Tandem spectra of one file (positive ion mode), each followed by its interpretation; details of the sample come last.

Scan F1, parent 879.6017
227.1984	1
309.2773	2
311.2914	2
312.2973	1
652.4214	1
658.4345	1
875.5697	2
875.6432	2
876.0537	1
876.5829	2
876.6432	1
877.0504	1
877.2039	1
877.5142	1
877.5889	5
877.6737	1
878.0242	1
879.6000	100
Ion formula probably C44H88NaO15+. This ion alone may not settle the call. Eluted at 7.8 min.

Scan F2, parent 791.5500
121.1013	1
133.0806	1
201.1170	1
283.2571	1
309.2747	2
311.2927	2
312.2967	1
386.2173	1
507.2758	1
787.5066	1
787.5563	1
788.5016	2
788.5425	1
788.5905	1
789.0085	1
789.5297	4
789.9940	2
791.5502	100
Ion formula probably C41H80N2O10P+. This scan alone may not settle the call. Eluted at 7.8 min.

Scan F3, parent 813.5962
89.0593	5	C4H9O2+
133.0824	11
177.1114	3
184.0723	4
199.1303	3
311.2940	100	C20H39O2+
312.2991	15
313.2975	3
354.2165	3
443.3786	3
809.5422	10
810.0180	5
810.4922	4
810.5498	13
811.0016	5
811.5244	5
811.9960	6
813.5897	20	precursor
[M+H]+ of C42H84O14; a weak lead is CCCCCCCCCCCCCCCCCC(=O)OCCOCCOCCOCCOCCOCCOCCOCCOCCOCCOCCOCCO or something close to it. Class: Fatty Acyls. This scan alone may not settle the call. Estimated probability 0.59. Eluted at 7.8 min.
Possible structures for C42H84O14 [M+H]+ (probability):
- CCCCCCCCCCCCCCCCCC(=O)OCCOCCOCCOCCOCCOCCOCCOCCOCCOCCOCCOCCO: 0.59
- other: 0.41

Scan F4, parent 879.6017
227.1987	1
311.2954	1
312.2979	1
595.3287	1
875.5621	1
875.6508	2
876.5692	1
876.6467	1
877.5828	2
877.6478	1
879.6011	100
Ion formula probably C44H88NaO15+. This ion alone may not settle the call. Eluted at 7.8 min.

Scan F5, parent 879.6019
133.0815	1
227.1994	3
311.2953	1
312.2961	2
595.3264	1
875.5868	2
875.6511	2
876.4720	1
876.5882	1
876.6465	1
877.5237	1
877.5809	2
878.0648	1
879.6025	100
Ion formula probably C44H88NaO15+. This ion alone may not settle the call. Eluted at 7.8 min.

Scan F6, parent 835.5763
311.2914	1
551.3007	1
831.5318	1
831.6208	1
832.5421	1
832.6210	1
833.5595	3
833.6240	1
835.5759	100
Ion formula probably C42H84NaO14+. This ion alone may not settle the call. Eluted at 7.8 min.

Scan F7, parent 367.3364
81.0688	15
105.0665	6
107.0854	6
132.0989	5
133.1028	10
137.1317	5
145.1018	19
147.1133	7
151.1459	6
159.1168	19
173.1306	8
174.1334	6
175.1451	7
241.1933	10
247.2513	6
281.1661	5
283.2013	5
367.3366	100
Ion formula C27H43+; adduct and structure open. Eluted at 7.8 min.

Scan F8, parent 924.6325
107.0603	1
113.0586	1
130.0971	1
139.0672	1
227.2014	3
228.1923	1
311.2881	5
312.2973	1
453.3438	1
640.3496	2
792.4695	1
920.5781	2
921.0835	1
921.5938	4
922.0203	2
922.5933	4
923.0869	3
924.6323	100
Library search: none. No confident formula. By mass alone: 130.0971 C5H12N3O+, 107.0603 C6H7N2+. Eluted at 7.8 min.
